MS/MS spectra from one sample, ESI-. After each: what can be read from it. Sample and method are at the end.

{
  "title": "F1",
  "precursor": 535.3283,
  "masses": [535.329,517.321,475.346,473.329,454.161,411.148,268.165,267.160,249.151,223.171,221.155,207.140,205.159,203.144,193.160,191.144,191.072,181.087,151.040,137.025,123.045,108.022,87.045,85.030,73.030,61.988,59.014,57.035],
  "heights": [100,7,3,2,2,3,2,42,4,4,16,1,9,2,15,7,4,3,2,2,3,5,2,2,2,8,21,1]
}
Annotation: Tentative composition C30H47O8-. CE 27.5.
Assigned peaks: 59.014 C2H3O2-; 73.030 C3H5O2-; 85.030 C4H5O2-; 87.045 C4H7O2-; 108.022 C6H4O2-•; 123.045 C7H7O2-; 151.040 C8H7O3-; 181.087 C10H13O3-; 191.072 C11H11O3-; 191.144 C13H19O-; 193.160 C13H21O-; 203.144 C14H19O-; 205.159 C14H21O-; 221.155 C14H21O2-; 223.171 C14H23O2-; 249.151 C15H21O3-; 267.160 C15H23O4-; 473.329 C29H45O5-; 535.329 C30H47O8- (precursor)

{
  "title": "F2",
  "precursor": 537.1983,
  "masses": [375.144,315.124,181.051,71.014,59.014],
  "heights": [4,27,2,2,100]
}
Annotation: Likely formula C26H34O12 ([M-H]-, ion C26H33O12-). CE 27.5.
Assigned peaks: 59.014 C2H3O2-; 315.124 C18H19O5-

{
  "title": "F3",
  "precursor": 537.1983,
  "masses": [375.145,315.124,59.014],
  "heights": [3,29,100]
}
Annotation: Likely formula C26H34O12 ([M-H]-, ion C26H33O12-). CE 27.5.
Assigned peaks: 59.014 C2H3O2-; 315.124 C18H19O5-

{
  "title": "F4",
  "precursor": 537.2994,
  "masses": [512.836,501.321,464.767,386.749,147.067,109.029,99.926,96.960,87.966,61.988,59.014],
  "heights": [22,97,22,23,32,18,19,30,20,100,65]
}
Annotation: Tentative composition C30H46ClO6-. CE 27.5.

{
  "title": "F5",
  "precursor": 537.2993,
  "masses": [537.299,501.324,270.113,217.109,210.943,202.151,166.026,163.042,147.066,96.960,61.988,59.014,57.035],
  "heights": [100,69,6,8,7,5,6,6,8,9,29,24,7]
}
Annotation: Tentative composition C30H46ClO6-. CE 27.5.
Assigned peaks: 57.035 C3H5O-; 59.014 C2H3O2-; 147.066 C6H11O4-; 217.109 C10H17O5-; 501.324 C30H45O6-; 537.299 C30H46ClO6- (precursor)

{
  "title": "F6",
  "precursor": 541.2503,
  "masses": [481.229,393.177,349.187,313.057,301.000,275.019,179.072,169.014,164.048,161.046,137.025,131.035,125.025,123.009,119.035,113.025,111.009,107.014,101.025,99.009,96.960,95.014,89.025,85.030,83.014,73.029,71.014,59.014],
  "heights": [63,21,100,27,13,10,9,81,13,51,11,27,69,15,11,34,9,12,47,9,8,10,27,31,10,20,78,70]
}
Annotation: Likely formula C21H38O12 ([M+CH3COO]-, ion C23H41O14-). CE 27.5.
Assigned peaks: 59.014 C2H3O2-; 71.014 C3H3O2-; 73.029 C3H5O2-; 83.014 C4H3O2-; 85.030 C4H5O2-; 89.025 C3H5O3-; 95.014 C5H3O2-; 99.009 C4H3O3-; 101.025 C4H5O3-; 111.009 C5H3O3-; 113.025 C5H5O3-; 119.035 C4H7O4-; 125.025 C6H5O3-; 131.035 C5H7O4-; 137.025 C7H5O3-; 161.046 C6H9O5-; 164.048 C9H8O3-•; 169.014 C7H5O5-; 179.072 C10H11O3-; 275.019 C13H7O7-; 349.187 C16H29O8-; 393.177 C17H29O10-; 481.229 C21H37O12-

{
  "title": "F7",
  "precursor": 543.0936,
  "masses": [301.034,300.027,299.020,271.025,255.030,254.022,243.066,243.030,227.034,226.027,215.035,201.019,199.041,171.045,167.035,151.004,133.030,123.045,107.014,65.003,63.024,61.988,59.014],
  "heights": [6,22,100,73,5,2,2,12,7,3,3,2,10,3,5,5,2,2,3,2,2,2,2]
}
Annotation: Likely formula C29H20O11 ([M-H]-, ion C29H19O11-). CE 27.5.
Assigned peaks: 167.035 C8H7O4-; 199.041 C12H7O3-; 227.034 C13H7O4-; 243.030 C13H7O5-; 300.027 C15H8O7-•

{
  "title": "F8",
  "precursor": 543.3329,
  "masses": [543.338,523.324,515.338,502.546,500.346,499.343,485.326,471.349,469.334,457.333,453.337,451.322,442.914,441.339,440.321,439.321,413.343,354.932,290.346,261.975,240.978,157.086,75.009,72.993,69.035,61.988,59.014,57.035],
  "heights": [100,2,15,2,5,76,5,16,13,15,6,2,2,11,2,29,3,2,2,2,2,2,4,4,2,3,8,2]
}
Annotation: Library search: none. Tentative formulas, best first: C32H47O7- 0.88. Assuming C32H47O7-: fragment formulas: 515.338 C31H47O6-, 499.343 C31H47O5-, 471.349 C30H47O4-, 469.334 C30H45O4-, 457.333 C29H45O4-, 453.337 C30H45O3-, 441.339 C29H45O3-, 439.321 C29H43O3-, 75.009 C2H3O3-, 72.993 C2HO3-, 59.014 C2H3O2-. Losses from the precursor: CO to 515.338, CO2 to 499.343, C2H2O3 to 469.334, C3H2O3 to 457.333. CE 27.5.

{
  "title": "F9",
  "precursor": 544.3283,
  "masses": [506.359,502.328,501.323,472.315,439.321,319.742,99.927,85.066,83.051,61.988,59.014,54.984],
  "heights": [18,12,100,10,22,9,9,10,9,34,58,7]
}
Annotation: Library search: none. Tentative formulas, best first: C31H46NO7- 0.85. Assuming C31H46NO7-: main product ions: 501.323 C30H45O6-, 439.321 C29H43O3-, 85.066 C5H9O-, 83.051 C5H7O-, 59.014 C2H3O2-. Losses from the precursor: HNCO to 501.323. CE 27.5.

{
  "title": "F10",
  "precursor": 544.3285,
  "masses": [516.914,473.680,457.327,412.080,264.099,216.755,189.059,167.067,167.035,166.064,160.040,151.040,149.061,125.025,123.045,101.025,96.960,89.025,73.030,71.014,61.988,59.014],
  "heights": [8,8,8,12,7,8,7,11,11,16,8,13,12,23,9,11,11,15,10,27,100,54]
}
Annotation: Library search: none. Formula: undetermined. Fragments with one fitting formula: 151.040 C8H7O3-, 125.025 C6H5O3-, 123.045 C7H7O2-, 101.025 C4H5O3-, 89.025 C3H5O3-, 73.030 C3H5O2-, 71.014 C3H3O2-, 59.014 C2H3O2-. CE 27.5.

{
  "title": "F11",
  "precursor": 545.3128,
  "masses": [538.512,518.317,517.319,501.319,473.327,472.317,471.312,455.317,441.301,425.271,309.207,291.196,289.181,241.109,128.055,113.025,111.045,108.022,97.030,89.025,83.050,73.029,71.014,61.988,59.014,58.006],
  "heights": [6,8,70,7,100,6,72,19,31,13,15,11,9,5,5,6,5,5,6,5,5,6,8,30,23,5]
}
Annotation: Tentative composition C31H45O8-. CE 27.5.
Assigned peaks: 59.014 C2H3O2-; 71.014 C3H3O2-; 73.029 C3H5O2-; 83.050 C5H7O-; 89.025 C3H5O3-; 97.030 C5H5O2-; 111.045 C6H7O2-; 113.025 C5H5O3-; 241.109 C12H17O5-; 289.181 C18H25O3-; 309.207 C18H29O4-; 425.271 C27H37O4-; 441.301 C28H41O4-; 455.317 C29H43O4-; 471.312 C29H43O5-; 473.327 C29H45O5-; 517.319 C30H45O7-

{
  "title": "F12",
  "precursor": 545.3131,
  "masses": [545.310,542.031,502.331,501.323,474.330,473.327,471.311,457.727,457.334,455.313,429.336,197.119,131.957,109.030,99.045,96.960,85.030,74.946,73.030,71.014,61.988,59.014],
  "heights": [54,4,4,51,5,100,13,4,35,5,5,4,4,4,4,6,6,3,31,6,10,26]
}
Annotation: Tentative composition C31H45O8-. CE 27.5.
Assigned peaks: 59.014 C2H3O2-; 71.014 C3H3O2-; 73.030 C3H5O2-; 85.030 C4H5O2-; 109.030 C6H5O2-; 197.119 C11H17O3-; 457.334 C29H45O4-; 471.311 C29H43O5-; 473.327 C29H45O5-; 501.323 C30H45O6-; 545.310 C31H45O8- (precursor)

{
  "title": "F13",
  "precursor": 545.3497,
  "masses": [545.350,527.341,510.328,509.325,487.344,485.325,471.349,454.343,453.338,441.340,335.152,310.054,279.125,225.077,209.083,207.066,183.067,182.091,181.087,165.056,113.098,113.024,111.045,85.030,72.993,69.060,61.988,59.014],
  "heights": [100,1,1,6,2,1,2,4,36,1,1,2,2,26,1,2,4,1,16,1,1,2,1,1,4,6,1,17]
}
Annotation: Tentative composition C32H49O7-. CE 27.5.
Assigned peaks: 59.014 C2H3O2-; 72.993 C2HO3-; 113.024 C5H5O3-; 113.098 C7H13O-; 181.087 C10H13O3-; 183.067 C9H11O4-; 207.066 C11H11O4-; 209.083 C11H13O4-; 225.077 C11H13O5-; 453.338 C30H45O3-; 471.349 C30H47O4-; 487.344 C30H47O5-; 545.350 C32H49O7- (precursor)

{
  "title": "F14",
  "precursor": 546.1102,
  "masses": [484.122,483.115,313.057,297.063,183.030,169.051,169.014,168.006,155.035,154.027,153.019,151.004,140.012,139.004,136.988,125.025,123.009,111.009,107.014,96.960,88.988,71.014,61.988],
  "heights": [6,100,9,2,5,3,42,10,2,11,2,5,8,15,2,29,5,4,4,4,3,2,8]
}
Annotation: Tentative composition C21H24NO16-. CE 27.5.
Assigned peaks: 125.025 C6H5O3-; 154.027 C7H6O4-•; 168.006 C7H4O5-•; 169.014 C7H5O5-; 183.030 C8H7O5-; 313.057 C13H13O9-

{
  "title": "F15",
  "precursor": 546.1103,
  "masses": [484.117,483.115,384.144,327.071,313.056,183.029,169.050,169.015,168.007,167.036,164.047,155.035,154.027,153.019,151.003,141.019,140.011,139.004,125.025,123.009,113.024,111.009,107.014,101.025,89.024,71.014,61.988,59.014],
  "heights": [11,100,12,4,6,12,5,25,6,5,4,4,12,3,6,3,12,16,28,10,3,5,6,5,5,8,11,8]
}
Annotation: Tentative composition C21H24NO16-. CE 27.5.
Assigned peaks: 59.014 C2H3O2-; 71.014 C3H3O2-; 89.024 C3H5O3-; 101.025 C4H5O3-; 111.009 C5H3O3-; 125.025 C6H5O3-; 140.011 C6H4O4-•; 154.027 C7H6O4-•; 155.035 C7H7O4-; 167.036 C8H7O4-; 169.015 C7H5O5-; 169.050 C8H9O4-; 183.029 C8H7O5-; 313.056 C13H13O9-; 384.144 C18H24O9-•

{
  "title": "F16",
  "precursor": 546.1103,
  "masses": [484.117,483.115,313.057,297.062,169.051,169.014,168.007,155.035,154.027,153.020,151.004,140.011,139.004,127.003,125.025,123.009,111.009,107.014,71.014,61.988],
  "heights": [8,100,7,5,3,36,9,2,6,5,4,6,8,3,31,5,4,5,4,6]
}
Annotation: Tentative composition C21H24NO16-. CE 27.5.

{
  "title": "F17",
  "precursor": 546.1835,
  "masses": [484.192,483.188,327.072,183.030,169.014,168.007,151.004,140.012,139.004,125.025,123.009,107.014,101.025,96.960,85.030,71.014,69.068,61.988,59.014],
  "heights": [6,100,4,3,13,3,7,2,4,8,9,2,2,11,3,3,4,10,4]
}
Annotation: Tentative composition C23H32NO14-. CE 27.5.

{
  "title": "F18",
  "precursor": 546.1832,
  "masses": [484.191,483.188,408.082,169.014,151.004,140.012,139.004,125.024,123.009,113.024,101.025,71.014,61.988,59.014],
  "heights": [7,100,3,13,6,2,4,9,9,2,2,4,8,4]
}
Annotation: Tentative composition C23H32NO14-. CE 27.5.

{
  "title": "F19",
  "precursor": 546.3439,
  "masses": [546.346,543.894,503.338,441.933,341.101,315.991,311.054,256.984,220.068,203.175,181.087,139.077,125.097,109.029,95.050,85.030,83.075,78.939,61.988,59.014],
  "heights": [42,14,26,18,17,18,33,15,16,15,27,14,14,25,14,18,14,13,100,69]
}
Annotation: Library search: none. Formula: undetermined. Losses from the precursor: HNCO to 503.338. Fragments with one fitting formula: 139.077 C8H11O2-, 125.097 C8H13O-, 109.029 C6H5O2-, 95.050 C6H7O-, 85.030 C4H5O2-, 59.014 C2H3O2-. CE 27.5.

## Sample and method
Organism listed for the study: Callistemon rigidus
MS platform: Q Exactive
Title: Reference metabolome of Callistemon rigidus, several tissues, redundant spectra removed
